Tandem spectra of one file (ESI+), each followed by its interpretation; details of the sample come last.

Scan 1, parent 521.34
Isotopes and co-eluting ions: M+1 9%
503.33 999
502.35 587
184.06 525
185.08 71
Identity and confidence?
Tentatively the lipid LPC 18:2 (C26H51NO7P, [M]+). The selected precursor is its M+1 isotope peak. Retention 2376 s. CE 35.

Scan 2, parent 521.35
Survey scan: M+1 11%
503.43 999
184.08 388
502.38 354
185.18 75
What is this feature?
Best ion formula, uncertain: C26H51NO7P+. The selected precursor is its M+1 isotope peak. Retention 2378 s. CE 35.

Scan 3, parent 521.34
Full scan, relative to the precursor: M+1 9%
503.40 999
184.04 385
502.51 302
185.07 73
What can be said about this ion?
Best ion formula, uncertain: C26H51NO7P+. The selected precursor is its M+1 isotope peak. Retention 2381 s. CE 35.

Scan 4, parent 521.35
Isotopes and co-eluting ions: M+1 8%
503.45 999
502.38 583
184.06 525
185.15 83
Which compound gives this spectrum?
Best ion formula, uncertain: C26H51NO7P+. The selected precursor is its M+1 isotope peak. Retention 2382 s. CE 35.

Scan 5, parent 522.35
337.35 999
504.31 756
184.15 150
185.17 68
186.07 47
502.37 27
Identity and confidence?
Tentatively the lipid LPC 18:2 (C26H51NO7P, [M]+). The selected precursor is its M+2 isotope peak. The spectrum may be mixed. Retention 2383 s. CE 35.

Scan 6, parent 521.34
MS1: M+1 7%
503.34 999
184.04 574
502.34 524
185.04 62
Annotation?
Best ion formula, uncertain: C26H51NO7P+. The selected precursor is its M+1 isotope peak. Retention 2384 s. CE 35.

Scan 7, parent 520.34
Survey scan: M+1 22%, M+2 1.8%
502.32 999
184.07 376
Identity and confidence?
Best ion formula, uncertain: C26H51NO7P+. This scan alone may not settle the call. Retention 2385 s. CE 35.

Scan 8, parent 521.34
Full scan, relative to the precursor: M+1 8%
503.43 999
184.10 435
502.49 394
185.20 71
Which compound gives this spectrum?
Best ion formula, uncertain: C26H51NO7P+. The selected precursor is its M+1 isotope peak. Retention 2386 s. CE 35.

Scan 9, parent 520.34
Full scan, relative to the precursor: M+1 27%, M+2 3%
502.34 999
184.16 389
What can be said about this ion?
Best ion formula, uncertain: C26H51NO7P+. This scan alone may not settle the call. Retention 2387 s. CE 35.

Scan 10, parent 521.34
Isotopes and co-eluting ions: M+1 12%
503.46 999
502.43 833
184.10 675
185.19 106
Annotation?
Best ion formula, uncertain: C26H51NO7P+. The selected precursor is its M+1 isotope peak. Retention 2387 s. CE 35.

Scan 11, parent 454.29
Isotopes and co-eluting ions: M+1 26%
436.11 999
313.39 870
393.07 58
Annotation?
Best ion formula, uncertain: C21H45NO7P+. This scan alone may not settle the call. Retention 2387 s. CE 35.

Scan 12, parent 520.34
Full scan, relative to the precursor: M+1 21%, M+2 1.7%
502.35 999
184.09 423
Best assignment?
Best ion formula, uncertain: C26H51NO7P+. This scan alone may not settle the call. Retention 2389 s. CE 35.

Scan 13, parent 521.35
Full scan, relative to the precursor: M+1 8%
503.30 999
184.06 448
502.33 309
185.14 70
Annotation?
Best ion formula, uncertain: C26H51NO7P+. The selected precursor is its M+1 isotope peak. Retention 2389 s. CE 35.

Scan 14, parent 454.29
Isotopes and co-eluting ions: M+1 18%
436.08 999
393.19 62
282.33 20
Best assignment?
Best ion formula, uncertain: C21H45NO7P+. This scan alone may not settle the call. Retention 2390 s. CE 35.

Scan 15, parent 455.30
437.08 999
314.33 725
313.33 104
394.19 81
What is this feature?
Best ion formula, uncertain: C21H45NO7P+. The selected precursor is its M+1 isotope peak. Retention 2391 s. CE 35.

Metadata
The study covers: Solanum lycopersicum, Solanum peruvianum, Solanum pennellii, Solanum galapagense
Acquired on: LTQ-FT (Thermo Fisher Scientific)
Run details: organism: Solanum pimpinellifolium; cultivar: LA1589; tissue: fruit
Dataset: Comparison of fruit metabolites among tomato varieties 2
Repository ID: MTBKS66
